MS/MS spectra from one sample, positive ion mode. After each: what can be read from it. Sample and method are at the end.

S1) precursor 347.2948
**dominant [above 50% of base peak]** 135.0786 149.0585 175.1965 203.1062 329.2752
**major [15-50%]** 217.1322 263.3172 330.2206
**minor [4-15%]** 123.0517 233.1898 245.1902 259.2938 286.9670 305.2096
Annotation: Ion formula C23H39O2+; adduct and structure open. A better scan would help confirm this. Much of the strong signal is not assigned to this ion. Eluted at 2070 s.

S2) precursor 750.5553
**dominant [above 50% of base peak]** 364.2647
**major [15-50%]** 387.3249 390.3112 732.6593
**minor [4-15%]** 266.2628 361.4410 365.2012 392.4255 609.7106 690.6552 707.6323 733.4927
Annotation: Tentative formulas, best first: C49H72N3O3+, score 0.08. Eluted at 4607 s.

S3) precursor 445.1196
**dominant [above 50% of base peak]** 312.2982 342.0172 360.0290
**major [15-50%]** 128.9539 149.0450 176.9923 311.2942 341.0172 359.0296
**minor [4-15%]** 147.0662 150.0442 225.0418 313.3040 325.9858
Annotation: Reads as metal adduct ion. Eluted at 1612 s.

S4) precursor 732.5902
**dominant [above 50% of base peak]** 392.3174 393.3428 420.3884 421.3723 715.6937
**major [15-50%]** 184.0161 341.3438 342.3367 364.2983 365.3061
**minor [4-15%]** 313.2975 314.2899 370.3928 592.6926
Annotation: Tentative composition C41H83NO7P+. Eluted at 3793 s.

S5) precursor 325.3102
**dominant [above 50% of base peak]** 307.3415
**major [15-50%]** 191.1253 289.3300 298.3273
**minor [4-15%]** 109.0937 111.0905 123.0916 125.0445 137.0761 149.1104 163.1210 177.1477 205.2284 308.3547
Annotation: Ion formula C21H41O2+; adduct and structure open. A better scan would help confirm this. Much of the strong signal is not assigned to this ion. Eluted at 1651 s.

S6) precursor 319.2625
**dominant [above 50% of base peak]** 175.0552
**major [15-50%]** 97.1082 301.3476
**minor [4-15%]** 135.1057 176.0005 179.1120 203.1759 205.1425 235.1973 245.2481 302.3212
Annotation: Tentative composition C21H35O2+. Eluted at 1753 s.

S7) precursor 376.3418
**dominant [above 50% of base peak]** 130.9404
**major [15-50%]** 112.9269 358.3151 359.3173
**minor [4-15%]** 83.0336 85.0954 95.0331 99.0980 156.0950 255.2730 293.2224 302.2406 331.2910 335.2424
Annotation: Tentative composition C21H46NO4+. Eluted at 1447 s.

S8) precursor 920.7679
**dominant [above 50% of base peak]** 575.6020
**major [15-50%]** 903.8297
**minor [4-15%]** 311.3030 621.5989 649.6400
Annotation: Tentative composition C59H102NO6+. Eluted at 4162 s.
Peak assignments: 621.5989: C44H77O+

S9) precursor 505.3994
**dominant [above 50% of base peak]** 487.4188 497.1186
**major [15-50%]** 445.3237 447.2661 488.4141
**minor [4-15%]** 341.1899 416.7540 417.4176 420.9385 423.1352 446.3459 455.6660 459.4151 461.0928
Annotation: Tentative composition C30H53N2O4+. A better scan would help confirm this. Much of the strong signal is not assigned to this ion. Eluted at 5174 s.

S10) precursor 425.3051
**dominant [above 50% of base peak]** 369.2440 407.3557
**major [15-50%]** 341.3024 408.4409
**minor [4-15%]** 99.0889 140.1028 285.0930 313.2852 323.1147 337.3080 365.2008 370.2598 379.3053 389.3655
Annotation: Tentative composition C28H41O3+. Much of the strong signal is not assigned to this ion. Eluted at 2000 s.

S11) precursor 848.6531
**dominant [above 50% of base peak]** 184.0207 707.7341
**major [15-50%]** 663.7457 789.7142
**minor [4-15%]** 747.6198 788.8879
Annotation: Tentative composition C48H92NNaO7P+. This ion alone may not settle the call. Eluted at 3692 s.

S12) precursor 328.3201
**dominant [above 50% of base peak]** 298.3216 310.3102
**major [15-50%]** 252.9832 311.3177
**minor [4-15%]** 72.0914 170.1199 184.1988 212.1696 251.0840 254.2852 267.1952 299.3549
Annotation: Ion formula C20H42NO2+; adduct and structure open. Eluted at 1951 s.

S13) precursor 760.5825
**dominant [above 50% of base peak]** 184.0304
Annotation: A weak lead: PC 34:1, C42H82NO8P, [M+H]+. Eluted at 4339 s.

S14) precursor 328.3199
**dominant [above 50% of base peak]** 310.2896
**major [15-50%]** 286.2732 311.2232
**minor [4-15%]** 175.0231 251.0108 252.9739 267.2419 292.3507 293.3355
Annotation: Tentative composition C20H42NO2+. Eluted at 1597 s.

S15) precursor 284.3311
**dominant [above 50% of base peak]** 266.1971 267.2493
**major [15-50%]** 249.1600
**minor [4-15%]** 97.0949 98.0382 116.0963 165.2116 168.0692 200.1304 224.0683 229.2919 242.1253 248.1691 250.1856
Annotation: Tentative composition C19H42N+. Much of the strong signal is not assigned to this ion. Eluted at 2391 s.

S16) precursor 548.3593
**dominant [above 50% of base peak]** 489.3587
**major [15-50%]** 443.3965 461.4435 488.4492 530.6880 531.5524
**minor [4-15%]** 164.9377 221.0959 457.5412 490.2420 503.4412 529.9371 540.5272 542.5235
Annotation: A weak lead: LPC 18:0, C26H54NO7P, [M+Na]+. The selected precursor is its M+2 isotope peak. Eluted at 1429 s.

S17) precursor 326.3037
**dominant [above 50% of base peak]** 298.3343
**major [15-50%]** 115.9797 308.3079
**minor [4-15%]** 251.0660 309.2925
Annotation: Tentative composition C20H40NO2+. Much of the strong signal is not assigned to this ion. Eluted at 1321 s.

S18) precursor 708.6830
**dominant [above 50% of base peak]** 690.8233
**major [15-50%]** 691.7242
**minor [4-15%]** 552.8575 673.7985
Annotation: Tentative composition C45H90NO4+. A better scan would help confirm this. Much of the strong signal is not assigned to this ion. Eluted at 4115 s.

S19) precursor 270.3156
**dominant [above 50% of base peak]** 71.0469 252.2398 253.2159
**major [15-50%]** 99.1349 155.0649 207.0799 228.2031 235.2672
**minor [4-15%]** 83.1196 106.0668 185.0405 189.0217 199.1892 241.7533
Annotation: Tentative composition C18H40N+. Much of the strong signal is not assigned to this ion. Eluted at 1801 s.

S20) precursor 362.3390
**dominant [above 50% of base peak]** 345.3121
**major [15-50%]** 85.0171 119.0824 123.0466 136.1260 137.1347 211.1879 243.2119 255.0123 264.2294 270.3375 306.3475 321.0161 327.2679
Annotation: Losses from the precursor: NH3 to 345.3121. Eluted at 2783 s.

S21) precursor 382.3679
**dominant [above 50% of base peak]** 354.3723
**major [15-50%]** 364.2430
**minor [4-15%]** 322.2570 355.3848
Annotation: Tentative composition C24H48NO2+. Eluted at 1928 s.
Peak assignments: 354.3723: C23H48NO+ loss of CO

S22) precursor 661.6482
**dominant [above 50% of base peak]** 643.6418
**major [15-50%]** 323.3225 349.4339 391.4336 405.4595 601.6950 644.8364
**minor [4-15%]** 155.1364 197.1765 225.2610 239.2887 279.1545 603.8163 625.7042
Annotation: Tentative composition C44H85O3+. Eluted at 4467 s.

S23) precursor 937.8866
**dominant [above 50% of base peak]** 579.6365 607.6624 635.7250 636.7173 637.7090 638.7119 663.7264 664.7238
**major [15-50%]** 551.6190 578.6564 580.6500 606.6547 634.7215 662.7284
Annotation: Tentative composition C58H117N2O6+. This ion alone may not settle the call. Eluted at 4392 s.

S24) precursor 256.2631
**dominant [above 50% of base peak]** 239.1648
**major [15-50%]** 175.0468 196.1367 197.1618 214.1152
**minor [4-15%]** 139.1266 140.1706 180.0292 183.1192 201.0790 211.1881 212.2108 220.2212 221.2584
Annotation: Tentative composition C16H34NO+. Much of the strong signal is not assigned to this ion. Eluted at 5405 s.

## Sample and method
Organism or sample type: Homo sapiens
Instrument: LTQ Orbitrap Velos
Run details: time: 0 hours; treatment: MERS-CoV delta4b mutant infection; method: lipidomics, positive mode; material: Calu-3 2B4 cells
Title: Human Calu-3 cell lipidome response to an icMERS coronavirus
